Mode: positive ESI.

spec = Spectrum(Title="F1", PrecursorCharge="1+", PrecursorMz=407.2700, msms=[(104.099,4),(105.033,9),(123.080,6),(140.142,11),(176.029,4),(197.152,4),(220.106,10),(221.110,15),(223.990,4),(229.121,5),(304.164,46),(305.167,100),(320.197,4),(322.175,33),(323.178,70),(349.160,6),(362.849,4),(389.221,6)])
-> Fragments with one fitting formula: 140.142 C9H18N+, 123.080 C8H11O+. Elutes at 346 s.

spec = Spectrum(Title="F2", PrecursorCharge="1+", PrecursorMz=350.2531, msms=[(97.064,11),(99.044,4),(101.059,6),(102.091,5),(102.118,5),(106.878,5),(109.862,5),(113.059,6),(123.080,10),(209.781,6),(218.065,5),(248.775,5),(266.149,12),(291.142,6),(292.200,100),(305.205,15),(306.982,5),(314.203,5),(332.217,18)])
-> Fragments with one fitting formula: 123.080 C8H11O+, 102.091 C5H12NO+. Elutes at 339 s.

spec = Spectrum(Title="F3", PrecursorMz=318.1900, msms=[(95.085,7,"C7H11+"),(97.064,25,"C6H9O+"),(99.044,73,"C5H7O2+"),(99.078,4),(101.059,12,"C5H9O2+"),(102.091,100),(103.094,41),(104.095,11),(109.065,5,"C7H9O+"),(111.080,4),(113.059,9,"C6H9O2+"),(115.038,5,"C5H7O3+"),(115.075,25,"C6H11O2+"),(123.080,5,"C8H11O+ (loss of C7H17NO5)"),(123.116,24,"C9H15+ (loss of C6H13NO6)"),(124.119,24),(128.105,4),(155.068,4),(157.085,37,"C8H13O3+ (loss of C7H15NO3)"),(168.138,10,"C10H18NO+ (loss of C5H10O5)"),(169.085,6,"C9H13O3+ (loss of C6H15NO3)"),(230.139,5)])
-> Tentative composition C15H28NO6+. Elutes at 295 s.

spec = Spectrum(Title="F4", PrecursorMz=445.2400, msms=[(123.041,6,"C5H8NaO2+"),(137.056,7,"C6H10NaO2+"),(139.072,3,"C6H12NaO2+"),(140.080,3),(149.044,10,"C5H9O5+"),(167.054,3,"C5H11O6+"),(181.082,21,"C8H14NaO3+"),(183.062,8,"C7H12NaO4+"),(195.098,29,"C9H16NaO3+"),(197.077,4,"C8H14NaO4+"),(225.042,2),(237.145,3,"C12H22NaO3+"),(239.124,11,"C11H20NaO4+"),(253.139,35,"C12H22NaO4+ (loss of C8H16O5)"),(255.119,4,"C11H20NaO5+ (loss of C9H18O4)"),(297.165,6,"C14H26NaO5+ (loss of C6H12O4)"),(311.181,15,"C15H28NaO5+ (loss of C5H10O4)"),(313.160,15,"C14H26NaO6+ (loss of C6H12O3)"),(341.016,16),(359.026,27),(371.202,29,"C17H32NaO7+ (loss of C3H6O2)"),(445.237,100,"precursor")])
-> Tentative composition C20H38NaO9+. Elutes at 293 s.

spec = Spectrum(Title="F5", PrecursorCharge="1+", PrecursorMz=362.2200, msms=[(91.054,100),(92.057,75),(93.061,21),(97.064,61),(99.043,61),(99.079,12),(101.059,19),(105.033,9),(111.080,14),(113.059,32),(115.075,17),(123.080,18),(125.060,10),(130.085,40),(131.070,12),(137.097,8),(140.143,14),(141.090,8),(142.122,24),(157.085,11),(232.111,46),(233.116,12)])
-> Fragments with one fitting formula: 140.143 C9H18N+, 131.070 C6H11O3+, 125.060 C7H9O2+, 115.075 C6H11O2+, 111.080 C7H11O+, 101.059 C5H9O2+, 91.054 C7H7+. Often a marker: 91.054 (benzyl or tropylium); isomers are possible. Elutes at 362 s.

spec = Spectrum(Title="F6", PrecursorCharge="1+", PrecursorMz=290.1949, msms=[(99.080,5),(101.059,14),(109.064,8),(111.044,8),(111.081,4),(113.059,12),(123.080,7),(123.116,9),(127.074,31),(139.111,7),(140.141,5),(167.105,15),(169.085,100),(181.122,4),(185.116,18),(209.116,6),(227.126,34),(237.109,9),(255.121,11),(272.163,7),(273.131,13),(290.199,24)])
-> Tentative composition C14H28NO5+. Elutes at 309 s.

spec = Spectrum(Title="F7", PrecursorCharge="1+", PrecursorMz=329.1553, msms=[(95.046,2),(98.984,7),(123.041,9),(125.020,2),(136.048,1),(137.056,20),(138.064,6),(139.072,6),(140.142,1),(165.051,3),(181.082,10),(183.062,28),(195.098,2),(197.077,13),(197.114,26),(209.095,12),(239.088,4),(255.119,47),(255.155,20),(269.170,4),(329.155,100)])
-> Losses from the precursor: C2H2O3 to 255.155, C5H8O4 to 197.114. Ranked ion formulas (unconfirmed): C14H26NaO7+ 0.09. Elutes at 299 s.

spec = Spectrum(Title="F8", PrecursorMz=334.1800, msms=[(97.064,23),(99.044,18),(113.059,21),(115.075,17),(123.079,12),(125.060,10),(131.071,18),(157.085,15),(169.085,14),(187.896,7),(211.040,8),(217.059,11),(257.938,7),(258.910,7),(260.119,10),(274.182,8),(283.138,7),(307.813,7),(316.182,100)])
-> Fragments with one fitting formula: 125.060 C7H9O2+, 115.075 C6H11O2+, 97.064 C6H9O+. Elutes at 312 s.

spec = Spectrum(Title="F9", PrecursorCharge="1+", PrecursorMz=485.3561, msms=[(102.091,21,"C5H12NO+"),(123.041,1),(123.116,1,"C9H15+"),(128.106,1,"C7H14NO+"),(181.083,1),(184.169,4,"C11H22NO+ (piece *C1CC(C)(C)N(CCO)C(C)(C)C1)"),(195.098,1),(253.140,1),(279.156,1),(302.195,10,"C15H28NO5+ (piece *OC(=O)CCC(=O)OC1CC(C)(C)N(CCO)C(C)(C)C1)"),(353.191,1),(411.233,1),(424.303,1),(485.356,100,"precursor")])
-> Likely CC1(C)CC(OC(=O)CCC(=O)OC2CC(C)(C)N(CCO)C(C)(C)C2)CC(C)(C)N1CCO (C26H48N2O6, [M+H]+). Elutes at 338 s.
Chance of each structure for C26H48N2O6 [M+H]+: CC1(C)CC(OC(=O)CCC(=O)OC2CC(C)(C)N(CCO)C(C)(C)C2)CC(C)(C)N1CCO, p=70%; CCON1C(C)(C)CC(OC(=O)CCC(=O)OC2CC(C)(C)N(OCC)C(C)(C)C2)CC1(C)C, p=4%; not listed, p=26%

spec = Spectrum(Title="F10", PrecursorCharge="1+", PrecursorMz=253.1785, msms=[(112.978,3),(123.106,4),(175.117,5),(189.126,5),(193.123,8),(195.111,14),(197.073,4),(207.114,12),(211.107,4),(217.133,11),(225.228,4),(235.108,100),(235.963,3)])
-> Ion formula C15H25O3+; adduct and structure open. This scan alone may not settle the call. Much of the strong signal is not assigned to this ion. Elutes at 345 s.

spec = Spectrum(Title="F11", PrecursorCharge="1+", PrecursorMz=262.1636, msms=[(94.932,22),(97.064,32,"C6H9O+ (loss of C6H15NO4)"),(99.924,22),(113.058,27),(122.060,20),(123.079,32,"C8H11O+ (loss of C4H13NO4)"),(129.090,70,"C7H13O2+ (loss of C5H11NO3)"),(149.059,29,"C9H9O2+ (loss of C3H15NO3)"),(167.103,25),(227.090,29),(240.841,26),(244.130,100)])
-> Tentative composition C12H24NO5+. The call may need more than this one scan. Elutes at 292 s.

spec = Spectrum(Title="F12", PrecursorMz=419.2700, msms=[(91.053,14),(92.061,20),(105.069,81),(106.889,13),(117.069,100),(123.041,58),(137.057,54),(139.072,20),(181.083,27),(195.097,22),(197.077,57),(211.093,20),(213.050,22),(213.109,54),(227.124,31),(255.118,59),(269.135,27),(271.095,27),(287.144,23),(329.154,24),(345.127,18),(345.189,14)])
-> Fragments with one fitting formula: 117.069 C9H9+, 105.069 C8H9+, 91.053 C7H7+. Elutes at 301 s.

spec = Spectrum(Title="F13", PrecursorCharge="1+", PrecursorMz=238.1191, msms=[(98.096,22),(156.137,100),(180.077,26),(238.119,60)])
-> Fragments with one fitting formula: 98.096 C6H12N+. Ranked ion formulas (unconfirmed): C9H21NO4P+ 0.31. Elutes at 298 s.

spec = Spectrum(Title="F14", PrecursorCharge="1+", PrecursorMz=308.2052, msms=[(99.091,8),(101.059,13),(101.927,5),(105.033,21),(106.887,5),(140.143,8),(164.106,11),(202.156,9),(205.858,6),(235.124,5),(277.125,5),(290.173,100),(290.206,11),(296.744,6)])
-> Fragments with one fitting formula: 140.143 C9H18N+, 99.091 C5H11N2+. Elutes at 348 s.

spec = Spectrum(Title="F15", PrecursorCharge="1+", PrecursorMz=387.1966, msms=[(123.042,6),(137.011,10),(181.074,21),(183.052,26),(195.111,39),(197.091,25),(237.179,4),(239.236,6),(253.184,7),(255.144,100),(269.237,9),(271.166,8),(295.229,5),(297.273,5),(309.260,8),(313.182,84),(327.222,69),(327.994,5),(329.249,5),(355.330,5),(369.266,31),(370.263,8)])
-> Tentative composition C17H32NaO8+. This scan alone may not settle the call. Much of the strong signal is not assigned to this ion. Elutes at 311 s.

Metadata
Source: Homo sapiens
Acquired on: LTQ Orbitrap Velos
Study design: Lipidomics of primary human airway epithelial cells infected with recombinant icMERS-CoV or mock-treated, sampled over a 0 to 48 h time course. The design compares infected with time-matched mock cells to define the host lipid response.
Time: 48 h
Method: lipidomics, positive mode, LC-MS/MS, LTQ Orbitrap Velos
Treatment: icMERS-CoV infection
Material: primary human airway epithelial cells
Extract: MPLEx chloroform/methanol, lipid phase
Study: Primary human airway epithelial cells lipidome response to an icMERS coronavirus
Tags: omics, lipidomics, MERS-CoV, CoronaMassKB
